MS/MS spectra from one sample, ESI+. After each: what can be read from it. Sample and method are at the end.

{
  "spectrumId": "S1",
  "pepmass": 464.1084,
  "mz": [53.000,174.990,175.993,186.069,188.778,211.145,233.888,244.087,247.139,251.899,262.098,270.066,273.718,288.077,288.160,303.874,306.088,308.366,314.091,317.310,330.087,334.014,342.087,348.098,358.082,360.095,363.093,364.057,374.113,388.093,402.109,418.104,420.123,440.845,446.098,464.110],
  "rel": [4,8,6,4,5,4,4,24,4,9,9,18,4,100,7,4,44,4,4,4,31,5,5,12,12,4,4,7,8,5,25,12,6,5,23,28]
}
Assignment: Best ion formula, uncertain: C23H18N3O8+. Energy setting: 20.
Peaks:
464.110 = C23H18N3O8+ (precursor)
446.098 = C23H16N3O7+ loss of H2O
418.104 = C22H16N3O6+ loss of CH2O2
402.109 = C22H16N3O5+ loss of CH2O3
388.093 = C21H14N3O5+ loss of C2H4O3
364.057 = C18H10N3O6+ loss of C5H8O2
358.082 = C20H12N3O4+ loss of C3H6O4
348.098 = C19H14N3O4+ loss of C4H4O4
342.087 = C20H12N3O3+ loss of C3H6O5
330.087 = C19H12N3O3+ loss of C4H6O5
306.088 = C17H12N3O3+ loss of C6H6O5
288.077 = C17H10N3O2+ loss of C6H8O6
262.098 = C16H12N3O+
244.087 = C16H10N3+
175.993 = C3H2N3O6+

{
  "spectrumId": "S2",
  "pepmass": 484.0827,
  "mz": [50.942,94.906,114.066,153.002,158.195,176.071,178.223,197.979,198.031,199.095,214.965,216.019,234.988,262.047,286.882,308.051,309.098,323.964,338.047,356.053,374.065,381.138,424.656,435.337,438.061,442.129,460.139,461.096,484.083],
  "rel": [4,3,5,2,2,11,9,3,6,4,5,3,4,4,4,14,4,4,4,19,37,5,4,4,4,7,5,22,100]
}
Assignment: Losses from the precursor: C6H8O6 to 308.051. Small ions: 114.066 C4H8N3O+. Formula: undetermined. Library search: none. Energy setting: 20.

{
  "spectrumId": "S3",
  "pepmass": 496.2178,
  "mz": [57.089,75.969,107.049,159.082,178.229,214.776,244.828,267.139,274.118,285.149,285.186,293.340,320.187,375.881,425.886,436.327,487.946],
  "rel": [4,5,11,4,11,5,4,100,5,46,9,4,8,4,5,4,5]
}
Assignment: Best ion formula, uncertain: C24H34NO10+. This ion alone may not settle the call. Energy setting: 20.
Peaks:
320.187 = C18H26NO4+ loss of C6H8O6
285.186 = C19H25O2+
285.149 = C18H21O3+
267.139 = C18H19O2+
159.082 = C11H11O+
107.049 = C7H7O+

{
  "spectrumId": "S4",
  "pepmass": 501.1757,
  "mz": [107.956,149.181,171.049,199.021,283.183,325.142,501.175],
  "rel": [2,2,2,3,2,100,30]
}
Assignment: Best ion formula, uncertain: C24H30NaO10+. A better scan would help confirm this. Energy setting: 20.
Peaks:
501.175 = C24H30NaO10+ (precursor)
325.142 = C18H22NaO4+ loss of C6H8O6

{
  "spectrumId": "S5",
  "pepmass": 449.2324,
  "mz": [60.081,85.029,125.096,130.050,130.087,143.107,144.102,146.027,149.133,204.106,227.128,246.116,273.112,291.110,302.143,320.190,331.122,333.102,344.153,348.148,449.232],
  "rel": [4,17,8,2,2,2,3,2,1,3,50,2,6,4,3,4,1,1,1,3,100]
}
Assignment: Likely formula C20H36N2O7S ([M+H]+, ion C20H37N2O7S+). Energy setting: 25.
Peaks:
449.232 = C20H37N2O7S+ (precursor)
348.148 = C15H26NO6S+ loss of C5H11NO
320.190 = C15H30NO4S+ loss of C5H7NO3
302.143 = C14H24NO4S+ loss of C6H13NO3
273.112 = C8H21N2O6S+ loss of C12H16O
227.128 = C12H19O4+
204.106 = C9H18NO2S+
144.102 = C7H14NO2+
143.107 = C8H15O2+
125.096 = C8H13O+
85.029 = C4H5O2+
60.081 = C3H10N+
Chance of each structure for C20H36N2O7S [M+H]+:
CCCCCC(CC(=O)OC(CC(=O)[O-])C[N+](C)(C)C)SCC(NC(C)=O)C(=O)O (in silico), p=0.11
not listed, p=0.89

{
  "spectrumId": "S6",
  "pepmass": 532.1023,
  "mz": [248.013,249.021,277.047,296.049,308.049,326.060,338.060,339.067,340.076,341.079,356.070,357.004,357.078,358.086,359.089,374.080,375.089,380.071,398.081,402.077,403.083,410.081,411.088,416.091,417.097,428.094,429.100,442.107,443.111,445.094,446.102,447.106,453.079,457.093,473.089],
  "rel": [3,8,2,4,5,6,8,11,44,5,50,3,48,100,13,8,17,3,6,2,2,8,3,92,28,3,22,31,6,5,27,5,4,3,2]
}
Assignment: Losses from the precursor: C3H2O3 to 446.102, C6H8O6 to 356.070. Formula: undetermined. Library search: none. Energy setting: 20.

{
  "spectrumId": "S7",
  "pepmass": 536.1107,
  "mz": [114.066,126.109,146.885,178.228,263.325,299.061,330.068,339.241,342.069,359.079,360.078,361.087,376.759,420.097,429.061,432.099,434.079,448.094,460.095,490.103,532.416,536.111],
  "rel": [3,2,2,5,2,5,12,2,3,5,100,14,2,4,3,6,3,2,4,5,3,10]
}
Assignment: Losses from the precursor: C6H8O6 to 360.078. Ranked ion formulas (unconfirmed): C20H27ClN3O10S+ (score 0.14, explains 75%). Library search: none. Energy setting: 20.

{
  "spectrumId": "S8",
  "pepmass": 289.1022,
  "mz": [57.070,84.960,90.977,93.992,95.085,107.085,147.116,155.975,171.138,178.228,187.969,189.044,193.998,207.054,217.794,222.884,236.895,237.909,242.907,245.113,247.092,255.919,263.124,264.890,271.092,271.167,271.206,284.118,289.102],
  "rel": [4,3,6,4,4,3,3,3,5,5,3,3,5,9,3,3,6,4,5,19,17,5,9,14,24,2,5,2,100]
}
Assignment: Losses from the precursor: H2O to 271.092, C2H2O to 247.092, CO2 to 245.113. Ranked ion formulas (unconfirmed): C13H22O3PS+ (score 0.59, explains 42%). Assuming C13H22O3PS+: main product ions: 147.116 C11H15+, 107.085 C8H11+, 95.085 C7H11+, 57.070 C4H9+. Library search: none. Energy setting: 25.

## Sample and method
Source given for the study: Homo sapiens
Dataset: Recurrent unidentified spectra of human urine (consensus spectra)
